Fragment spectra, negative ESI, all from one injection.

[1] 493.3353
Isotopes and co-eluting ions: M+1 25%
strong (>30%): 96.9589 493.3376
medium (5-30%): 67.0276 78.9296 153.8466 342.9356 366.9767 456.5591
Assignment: Best ion formula, uncertain: C29H49O4S-. Observed at 7.0 min.

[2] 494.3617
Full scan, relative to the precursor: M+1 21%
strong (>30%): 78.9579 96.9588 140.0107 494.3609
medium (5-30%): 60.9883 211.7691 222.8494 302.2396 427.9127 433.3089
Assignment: Best ion formula, uncertain: C25H53NO6P-. Observed at 7.0 min.

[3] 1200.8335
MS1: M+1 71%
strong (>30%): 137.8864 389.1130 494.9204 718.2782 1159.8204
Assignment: Best ion formula, uncertain: C62H110N11O12-. Much of the strong signal is not assigned to this ion. Observed at 7.0 min.

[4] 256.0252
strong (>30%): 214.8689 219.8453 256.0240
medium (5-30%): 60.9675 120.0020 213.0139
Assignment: Reads as inorganic or metal-containing ion. Observed at 7.2 min.

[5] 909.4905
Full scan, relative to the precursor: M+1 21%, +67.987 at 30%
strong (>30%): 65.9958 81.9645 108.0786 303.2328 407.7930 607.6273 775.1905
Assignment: Best ion formula, uncertain: C49H75NaO12P-. Another ion of the same compound would help confirm this. Much of the strong signal is not assigned to this ion. Observed at 7.5 min.

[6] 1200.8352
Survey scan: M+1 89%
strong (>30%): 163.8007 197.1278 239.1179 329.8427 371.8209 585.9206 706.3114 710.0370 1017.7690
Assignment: The ion is C62H110N11O12-. Much of the strong signal is not assigned to this ion. Observed at 7.6 min.

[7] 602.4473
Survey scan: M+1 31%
strong (>30%): 350.2373 [C17H36NO4S-]
medium (5-30%): 60.9868 120.0639 302.1878 424.4236 569.9835 602.4514 [C33H64NO6S- (precursor)]
Assignment: C33H64NO6S-; most likely C33H65NO6S as [M-H]-. No structure assigned. A better scan would help confirm this. Observed at 7.7 min.

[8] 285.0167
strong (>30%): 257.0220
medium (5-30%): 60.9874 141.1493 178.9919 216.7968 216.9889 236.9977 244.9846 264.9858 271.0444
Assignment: Mass differences fit CO to 257.0220. Formula candidates: C14H9N2OS2- 0.09. Observed at 7.8 min.

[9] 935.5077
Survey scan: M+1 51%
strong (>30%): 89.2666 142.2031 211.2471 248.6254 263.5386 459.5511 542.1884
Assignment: Best ion formula, uncertain: C51H77NaO12P-. Another ion of the same compound would help confirm this. Much of the strong signal is not assigned to this ion. Observed at 7.9 min.

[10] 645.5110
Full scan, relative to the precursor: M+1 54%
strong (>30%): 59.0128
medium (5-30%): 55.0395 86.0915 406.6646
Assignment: Best ion formula, uncertain: C40H69O6-. Observed at 8.0 min.

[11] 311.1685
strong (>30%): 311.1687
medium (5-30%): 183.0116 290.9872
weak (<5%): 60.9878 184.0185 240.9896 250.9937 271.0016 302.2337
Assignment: C17H27O3S-; most likely C17H28O3S as [M-H]-. No structure assigned. Observed at 8.1 min.

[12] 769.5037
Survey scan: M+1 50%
strong (>30%): 279.2332 [C18H31O2-]
medium (5-30%): 60.9876 277.2184 [C18H29O2-] 281.2479 302.1878
weak (<5%): 170.0468 531.9907 548.6685 680.8043
Assignment: C42H74O10P-; most likely C42H75O10P as [M-H]-. No structure assigned. A better scan would help confirm this. Observed at 8.1 min.

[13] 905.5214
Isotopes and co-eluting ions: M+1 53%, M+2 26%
strong (>30%): 63.0250 [C5H3-] 138.0755 241.0124 [C6H10O8P-] 451.8039
Assignment: Tentatively the lipid PI 40:8 (C49H79O13P, [M-H]-). Observed at 8.2 min.

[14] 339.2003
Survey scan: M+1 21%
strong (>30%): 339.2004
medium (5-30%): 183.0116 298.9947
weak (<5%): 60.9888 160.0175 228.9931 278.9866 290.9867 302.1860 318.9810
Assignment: C19H31O3S-; most likely C19H32O3S as [M-H]-. No structure assigned. Observed at 8.2 min.

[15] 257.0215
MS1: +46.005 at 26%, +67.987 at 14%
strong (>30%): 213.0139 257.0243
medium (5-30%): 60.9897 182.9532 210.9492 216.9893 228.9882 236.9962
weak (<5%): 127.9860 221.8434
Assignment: Reads as nickel adduct ion (NiC6H16N2O3Cl-). A better scan would help confirm this. Observed at 8.4 min.

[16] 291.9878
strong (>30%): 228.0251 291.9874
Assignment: Best ion formula, uncertain: C8H4F6NO2S-. Observed at 8.4 min.

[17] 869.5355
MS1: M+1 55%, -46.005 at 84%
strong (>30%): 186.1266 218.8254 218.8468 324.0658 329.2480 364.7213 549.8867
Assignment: Best ion formula, uncertain: C50H78O10P-. Much of the strong signal is not assigned to this ion. Observed at 8.4 min.

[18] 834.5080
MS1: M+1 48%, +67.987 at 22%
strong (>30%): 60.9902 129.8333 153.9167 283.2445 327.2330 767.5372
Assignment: Best ion formula, uncertain: C49H73NO8P-. Observed at 8.5 min.

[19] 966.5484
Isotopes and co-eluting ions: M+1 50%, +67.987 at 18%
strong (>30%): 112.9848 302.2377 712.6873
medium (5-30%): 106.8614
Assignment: Best ion formula, uncertain: C52H82NNaO12P-. Another ion of the same compound would help confirm this. Observed at 8.5 min.

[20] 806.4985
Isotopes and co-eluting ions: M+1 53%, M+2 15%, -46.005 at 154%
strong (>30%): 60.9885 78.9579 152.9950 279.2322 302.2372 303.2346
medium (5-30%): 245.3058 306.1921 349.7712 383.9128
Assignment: Best ion formula, uncertain: C44H73NO10P-. Observed at 8.6 min.

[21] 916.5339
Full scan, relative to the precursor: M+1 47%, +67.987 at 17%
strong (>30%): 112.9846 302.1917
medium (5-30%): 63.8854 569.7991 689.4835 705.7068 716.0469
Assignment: Best ion formula, uncertain: C48H80NNaO12P-. Another ion of the same compound would help confirm this. Observed at 8.6 min.

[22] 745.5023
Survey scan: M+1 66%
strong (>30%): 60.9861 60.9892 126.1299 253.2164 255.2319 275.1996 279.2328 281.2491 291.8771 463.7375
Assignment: C40H74O10P-; most likely C40H75O10P as [M-H]-. No structure assigned. Observed at 8.6 min.

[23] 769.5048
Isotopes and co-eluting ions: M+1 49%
strong (>30%): 279.2328 [C18H31O2-]
medium (5-30%): 60.9912 78.9573 165.1390 384.3915 404.9675 421.3441 698.5554
Assignment: C42H74O10P-; most likely C42H75O10P as [M-H]-. No structure assigned. Class: Glycerophospholipids. Observed at 8.7 min.

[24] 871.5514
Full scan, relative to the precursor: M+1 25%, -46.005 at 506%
strong (>30%): 60.9894 130.9026 208.0447 209.8786 302.2388 329.2507 [C22H33O2-] 331.2645 [C22H35O2-] 432.7585 617.4596 758.2721
Assignment: Best ion formula, uncertain: C50H80O10P-. Observed at 8.7 min.

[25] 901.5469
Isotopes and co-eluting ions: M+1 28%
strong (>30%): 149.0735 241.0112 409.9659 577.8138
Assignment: Best ion formula, uncertain: C47H82O14P-. Observed at 8.7 min.

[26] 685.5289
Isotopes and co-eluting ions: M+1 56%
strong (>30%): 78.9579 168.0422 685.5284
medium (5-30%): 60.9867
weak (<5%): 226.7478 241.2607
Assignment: Best ion formula, uncertain: C38H74N2O6P-. Observed at 8.8 min.

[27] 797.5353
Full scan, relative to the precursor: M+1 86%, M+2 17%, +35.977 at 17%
strong (>30%): 281.2484 [C18H33O2-] 305.2487 [C20H33O2-]
medium (5-30%): 60.9896 60.9926 [CHO3-] 72.0812 82.0205 268.8603 279.2312 302.1922 307.2633
Assignment: C44H78O10P-; most likely C44H79O10P as [M-H]-. No structure assigned. Observed at 8.9 min.

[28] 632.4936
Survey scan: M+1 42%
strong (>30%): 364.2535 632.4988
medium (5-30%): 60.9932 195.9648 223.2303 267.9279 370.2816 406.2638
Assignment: Formula candidates: C35H70NO6S- 0.10. Observed at 8.9 min.

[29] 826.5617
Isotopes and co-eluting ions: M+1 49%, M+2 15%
strong (>30%): 279.2327 [C18H31O2-]
weak (<5%): 60.9940 [CHO3-] 486.8359 747.3893
Assignment: Tentatively the lipid PE 38:4 (C43H78NO8P, [M+CH3COO]-). Another ion of the same compound would help confirm this. Observed at 9.2 min.

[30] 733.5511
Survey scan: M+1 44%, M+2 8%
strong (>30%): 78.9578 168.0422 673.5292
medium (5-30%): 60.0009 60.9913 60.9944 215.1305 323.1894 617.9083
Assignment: The ion is C39H78N2O8P-. Observed at 9.3 min.

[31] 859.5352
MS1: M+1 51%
strong (>30%): 78.9579 152.9943 241.0109 279.2336 [C18H31O2-] 281.2486 [C18H33O2-] 859.5325 [C45H80O13P- (precursor)]
medium (5-30%): 60.9931 [CHO3-] 96.9682 223.0004 735.5502
Assignment: C45H80O13P-; most likely C45H81O13P as [M-H]-. No structure assigned. A better scan would help confirm this. Observed at 9.3 min.

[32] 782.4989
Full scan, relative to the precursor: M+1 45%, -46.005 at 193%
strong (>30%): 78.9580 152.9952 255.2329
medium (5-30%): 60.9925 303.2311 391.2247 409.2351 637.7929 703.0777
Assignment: Best ion formula, uncertain: C42H73NO10P-. Another ion of the same compound would help confirm this. Observed at 9.3 min.

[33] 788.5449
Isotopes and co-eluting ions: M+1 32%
strong (>30%): 241.2178 [C15H29O2-] 279.2336 [C18H31O2-] 303.2338 [C20H31O2-]
medium (5-30%): 60.9884 60.9922 78.9581 137.0989 302.1933 [C22H24N-] 305.2484 [C20H33O2-] 653.2480
Assignment: Best ion formula, uncertain: C42H79NO10P-. Observed at 9.4 min.

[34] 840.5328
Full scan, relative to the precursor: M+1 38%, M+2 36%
strong (>30%): 255.2330 [C16H31O2-] 327.2328
medium (5-30%): 60.9929 [CHO3-] 78.9578 204.0724 246.2257 283.2443 [C21H31-]
Assignment: Best ion formula, uncertain: C46H80ClNO8P-. Observed at 9.5 min.

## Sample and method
Source: Mus musculus
Instrument: Thermo Q Exactive HF-X Orbitrap
This injection: strain: C57BL/6J; genotype: p53 K316P mutant; extract: water/methanol/MTBE liquid-liquid partition; method: reversed phase C18 lipidomics, positive/negative switching; material: liver; experimental factor(s): p53 K316P m/m
Dataset: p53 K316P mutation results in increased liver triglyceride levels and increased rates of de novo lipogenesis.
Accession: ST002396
